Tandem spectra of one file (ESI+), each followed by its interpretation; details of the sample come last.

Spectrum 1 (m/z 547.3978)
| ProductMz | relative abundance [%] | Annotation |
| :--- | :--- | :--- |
| 305.138 | 100 | C17H21O5+ |
| 323.146 | 34 | C17H23O6+ |
| 306.143 | 24 |  |
| 113.128 | 14 |  |
| 193.011 | 12 | C9H5O5+ |
| 307.147 | 7 |  |
| 525.902 | 4 |  |
Interpretation: Ion C33H55O6+, likely [M+H]+ of C33H54O6; structure open. A better scan would help confirm this. RT = 429 s.
Chance of each structure for C33H54O6 [M+H]+: Tris(2-ethylhexyl)trimellitate, CCCCC(CC)COC(=O)c1ccc(C(=O)OCC(CC)CCCC)c(C(=O)OCC(CC)CCCC)c1 30% | trioctyl benzene-1,2,4-tricarboxylate, CCCCCCCCOC(=O)c1ccc(C(=O)OCCCCCCCC)c(C(=O)OCCCCCCCC)c1 11% | tris(2-methylheptyl) benzene-1,2,4-tricarboxylate, CCCCCC(C)COC(=O)c1ccc(C(=O)OCC(C)CCCCC)c(C(=O)OCC(C)CCCCC)c1 8% | CCCCCC(C)COC(=O)c1ccc(C(=O)OCCC(C)CCCC)c(C(=O)OCCCCC(C)CC)c1 3% | none of these 48%

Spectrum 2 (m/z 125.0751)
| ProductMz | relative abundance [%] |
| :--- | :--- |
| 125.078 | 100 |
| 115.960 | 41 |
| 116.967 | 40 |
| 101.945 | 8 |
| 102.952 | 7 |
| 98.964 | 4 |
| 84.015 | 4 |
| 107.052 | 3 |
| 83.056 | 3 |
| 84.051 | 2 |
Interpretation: Reads as inorganic or metal-containing ion. RT = 448 s

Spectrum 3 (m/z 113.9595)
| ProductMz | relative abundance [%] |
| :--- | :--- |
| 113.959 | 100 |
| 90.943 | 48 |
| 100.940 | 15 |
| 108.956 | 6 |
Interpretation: Reads as inorganic or metal-containing ion. A better scan would help confirm this. RT = 452 s

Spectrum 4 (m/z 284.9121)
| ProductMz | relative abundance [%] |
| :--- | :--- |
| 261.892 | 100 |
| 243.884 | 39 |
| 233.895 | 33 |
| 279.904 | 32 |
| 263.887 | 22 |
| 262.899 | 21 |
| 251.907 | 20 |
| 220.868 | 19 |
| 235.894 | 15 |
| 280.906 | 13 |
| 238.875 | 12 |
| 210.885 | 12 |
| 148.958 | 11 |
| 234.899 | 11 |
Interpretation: Reads as inorganic or metal-containing ion. A better scan would help confirm this. RT = 428 s

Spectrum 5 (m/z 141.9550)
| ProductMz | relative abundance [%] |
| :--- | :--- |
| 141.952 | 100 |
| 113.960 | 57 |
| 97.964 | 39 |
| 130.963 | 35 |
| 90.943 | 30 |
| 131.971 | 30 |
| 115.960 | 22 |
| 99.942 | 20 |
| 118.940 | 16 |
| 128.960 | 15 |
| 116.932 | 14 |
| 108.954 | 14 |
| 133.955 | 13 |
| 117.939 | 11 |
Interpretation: Reads as inorganic or metal-containing ion. RT = 452 s

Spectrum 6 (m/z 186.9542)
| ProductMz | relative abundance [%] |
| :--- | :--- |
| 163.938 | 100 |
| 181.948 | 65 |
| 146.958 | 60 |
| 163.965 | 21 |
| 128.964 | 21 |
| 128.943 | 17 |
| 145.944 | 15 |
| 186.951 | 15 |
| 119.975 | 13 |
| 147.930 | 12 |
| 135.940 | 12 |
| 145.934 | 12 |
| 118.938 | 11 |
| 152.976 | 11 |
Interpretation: Reads as inorganic or metal-containing ion. A better scan would help confirm this. RT = 458 s

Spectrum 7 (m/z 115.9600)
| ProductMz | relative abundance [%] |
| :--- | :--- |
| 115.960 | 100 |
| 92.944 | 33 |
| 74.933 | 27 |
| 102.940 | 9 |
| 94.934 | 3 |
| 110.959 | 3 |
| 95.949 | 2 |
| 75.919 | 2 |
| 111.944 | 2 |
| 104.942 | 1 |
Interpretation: Reads as inorganic or metal-containing ion. RT = 447 s

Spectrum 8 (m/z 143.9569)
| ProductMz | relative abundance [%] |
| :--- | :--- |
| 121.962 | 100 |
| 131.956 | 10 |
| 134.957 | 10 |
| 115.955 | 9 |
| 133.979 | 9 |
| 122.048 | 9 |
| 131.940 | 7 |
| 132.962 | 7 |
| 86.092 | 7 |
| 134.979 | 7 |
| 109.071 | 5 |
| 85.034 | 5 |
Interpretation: Reads as inorganic or metal-containing ion. A better scan would help confirm this. RT = 449 s

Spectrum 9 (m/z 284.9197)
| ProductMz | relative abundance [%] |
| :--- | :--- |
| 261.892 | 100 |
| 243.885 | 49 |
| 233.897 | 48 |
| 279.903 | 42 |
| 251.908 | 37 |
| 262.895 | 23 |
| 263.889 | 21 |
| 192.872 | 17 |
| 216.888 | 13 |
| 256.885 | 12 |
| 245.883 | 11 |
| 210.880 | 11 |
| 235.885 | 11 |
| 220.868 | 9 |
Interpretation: Reads as inorganic or metal-containing ion. RT = 401 s

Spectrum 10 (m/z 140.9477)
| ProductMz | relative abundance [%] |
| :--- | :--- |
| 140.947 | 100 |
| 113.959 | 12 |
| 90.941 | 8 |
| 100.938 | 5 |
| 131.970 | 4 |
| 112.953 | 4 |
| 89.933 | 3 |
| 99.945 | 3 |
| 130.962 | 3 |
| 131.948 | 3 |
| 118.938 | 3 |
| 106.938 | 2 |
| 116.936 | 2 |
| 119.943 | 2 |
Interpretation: Reads as inorganic or metal-containing ion. RT = 457 s

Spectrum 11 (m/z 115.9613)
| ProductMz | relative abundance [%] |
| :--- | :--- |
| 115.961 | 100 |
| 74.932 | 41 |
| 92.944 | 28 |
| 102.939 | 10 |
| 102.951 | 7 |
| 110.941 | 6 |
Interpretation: Reads as inorganic or metal-containing ion. RT = 412 s

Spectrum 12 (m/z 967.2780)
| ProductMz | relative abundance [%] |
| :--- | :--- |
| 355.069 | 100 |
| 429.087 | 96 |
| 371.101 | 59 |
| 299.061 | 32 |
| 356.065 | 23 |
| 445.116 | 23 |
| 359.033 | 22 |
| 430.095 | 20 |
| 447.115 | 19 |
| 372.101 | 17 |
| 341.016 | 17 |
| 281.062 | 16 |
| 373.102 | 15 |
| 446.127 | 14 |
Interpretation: Reads as siloxane background ion. A better scan would help confirm this. RT = 437 s

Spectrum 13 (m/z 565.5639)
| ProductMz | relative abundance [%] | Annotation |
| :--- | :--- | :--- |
| 565.567 | 100 | precursor |
| 282.278 | 62 | C18H36NO+ |
| 310.309 | 54 | C20H40NO+ |
| 299.305 | 15 | C18H39N2O+ |
| 281.292 | 15 | C18H37N2+ |
| 309.325 | 12 | C20H41N2+ |
| 283.284 | 10 |  |
| 311.317 | 9 |  |
| 327.335 | 8 | C20H43N2O+ |
| 300.311 | 4 |  |
| 95.081 | 3 |  |
Interpretation: Likely N-[2-(hexadecanoylamino)ethyl]octadecanamide, CCCCCCCCCCCCCCCCCC(=O)NCCNC(=O)CCCCCCCCCCCCCCC or a close isomer (C36H72N2O2, [M+H]+). RT = 439 s.
Chance of each structure for C36H72N2O2 [M+H]+: N-[2-(hexadecanoylamino)ethyl]octadecanamide, CCCCCCCCCCCCCCCCCC(=O)NCCNC(=O)CCCCCCCCCCCCCCC 72% | none of these 28%

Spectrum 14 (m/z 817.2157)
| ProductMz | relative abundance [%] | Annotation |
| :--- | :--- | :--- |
| 355.069 | 100 | C8H19O15+ |
| 299.061 | 54 | C9H15O11+ |
| 356.070 | 45 |  |
| 239.092 | 34 | C12H15O5+ |
| 357.065 | 15 |  |
| 429.089 | 14 |  |
| 415.046 | 13 |  |
| 503.103 | 13 |  |
| 300.060 | 11 |  |
| 221.079 | 11 | C12H13O4+ |
| 359.023 | 11 | C13H11O12+ |
| 430.091 | 10 |  |
| 240.093 | 10 |  |
| 400.983 | 7 | C10H9O17+ |
Interpretation: Tentative composition C38H41O20+. RT = 408 s

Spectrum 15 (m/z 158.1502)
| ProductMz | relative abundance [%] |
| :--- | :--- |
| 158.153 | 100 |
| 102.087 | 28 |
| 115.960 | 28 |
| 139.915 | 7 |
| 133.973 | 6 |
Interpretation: Reads as inorganic or metal-containing ion. A better scan would help confirm this. RT = 403 s

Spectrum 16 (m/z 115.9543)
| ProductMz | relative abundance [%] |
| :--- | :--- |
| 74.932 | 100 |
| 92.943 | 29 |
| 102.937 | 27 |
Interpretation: Reads as inorganic or metal-containing ion. A better scan would help confirm this. RT = 382 s

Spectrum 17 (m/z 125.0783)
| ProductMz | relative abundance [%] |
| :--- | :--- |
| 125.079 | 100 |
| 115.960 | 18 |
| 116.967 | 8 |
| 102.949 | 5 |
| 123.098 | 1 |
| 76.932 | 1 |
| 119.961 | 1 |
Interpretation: Reads as inorganic or metal-containing ion. RT = 449 s

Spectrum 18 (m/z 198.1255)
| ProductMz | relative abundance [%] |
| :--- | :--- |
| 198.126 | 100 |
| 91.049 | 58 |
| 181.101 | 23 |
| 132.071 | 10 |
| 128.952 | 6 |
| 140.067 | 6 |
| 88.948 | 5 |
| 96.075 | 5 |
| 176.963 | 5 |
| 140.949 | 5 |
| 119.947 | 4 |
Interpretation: Composition C14H16N+; not identified further. A better scan would help confirm this. RT = 451 s

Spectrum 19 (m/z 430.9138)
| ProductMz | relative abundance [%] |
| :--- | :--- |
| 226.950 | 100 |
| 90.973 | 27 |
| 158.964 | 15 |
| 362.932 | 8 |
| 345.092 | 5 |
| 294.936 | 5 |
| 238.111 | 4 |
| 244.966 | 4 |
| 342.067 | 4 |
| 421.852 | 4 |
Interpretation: Reads as inorganic or metal-containing ion. RT = 450 s

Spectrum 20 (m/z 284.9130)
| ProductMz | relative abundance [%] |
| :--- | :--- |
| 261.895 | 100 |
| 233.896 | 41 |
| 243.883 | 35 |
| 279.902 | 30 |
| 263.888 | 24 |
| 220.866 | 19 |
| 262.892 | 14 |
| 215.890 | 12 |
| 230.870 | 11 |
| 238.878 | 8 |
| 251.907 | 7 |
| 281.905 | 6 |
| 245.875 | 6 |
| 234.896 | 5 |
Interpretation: Reads as inorganic or metal-containing ion. RT = 401 s

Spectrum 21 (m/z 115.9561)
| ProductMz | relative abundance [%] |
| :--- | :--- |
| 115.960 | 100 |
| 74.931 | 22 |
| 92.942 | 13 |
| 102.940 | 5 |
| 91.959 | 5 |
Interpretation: Reads as inorganic or metal-containing ion. RT = 428 s

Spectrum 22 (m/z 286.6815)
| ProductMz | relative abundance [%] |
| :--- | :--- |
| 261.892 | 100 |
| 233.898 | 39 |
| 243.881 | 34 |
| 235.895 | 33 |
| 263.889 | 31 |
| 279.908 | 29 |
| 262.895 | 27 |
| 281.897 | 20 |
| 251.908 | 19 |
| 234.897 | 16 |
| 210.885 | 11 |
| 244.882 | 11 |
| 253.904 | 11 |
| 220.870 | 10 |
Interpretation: Reads as inorganic or metal-containing ion. RT = 422 s

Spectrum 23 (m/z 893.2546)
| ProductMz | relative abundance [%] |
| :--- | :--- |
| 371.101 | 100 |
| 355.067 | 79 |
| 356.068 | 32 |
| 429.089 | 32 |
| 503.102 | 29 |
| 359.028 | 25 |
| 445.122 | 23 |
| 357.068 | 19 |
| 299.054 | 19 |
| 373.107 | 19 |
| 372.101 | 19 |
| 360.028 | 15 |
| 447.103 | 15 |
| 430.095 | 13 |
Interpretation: Reads as siloxane background ion. RT = 410 s

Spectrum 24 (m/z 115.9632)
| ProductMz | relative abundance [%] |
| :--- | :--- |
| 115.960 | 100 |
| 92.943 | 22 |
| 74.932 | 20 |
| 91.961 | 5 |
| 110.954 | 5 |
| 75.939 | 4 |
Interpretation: Reads as inorganic or metal-containing ion. A better scan would help confirm this. RT = 419 s

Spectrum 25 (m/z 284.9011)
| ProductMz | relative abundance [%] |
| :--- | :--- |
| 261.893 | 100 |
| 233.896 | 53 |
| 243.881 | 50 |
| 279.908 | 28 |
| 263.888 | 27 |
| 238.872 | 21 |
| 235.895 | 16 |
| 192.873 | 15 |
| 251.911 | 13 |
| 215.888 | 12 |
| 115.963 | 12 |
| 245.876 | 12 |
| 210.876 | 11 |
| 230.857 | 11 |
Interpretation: Reads as inorganic or metal-containing ion. RT = 417 s

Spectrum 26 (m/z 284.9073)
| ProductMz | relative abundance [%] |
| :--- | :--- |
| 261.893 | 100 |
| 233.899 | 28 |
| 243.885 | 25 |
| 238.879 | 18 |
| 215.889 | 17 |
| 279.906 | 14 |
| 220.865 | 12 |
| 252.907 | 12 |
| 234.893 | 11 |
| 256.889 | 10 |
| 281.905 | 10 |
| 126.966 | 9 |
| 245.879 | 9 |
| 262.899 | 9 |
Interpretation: Reads as inorganic or metal-containing ion. RT = 399 s

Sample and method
Acquired on: maXis
This injection: run type: blank
Title: DrugMetabolism
Keywords: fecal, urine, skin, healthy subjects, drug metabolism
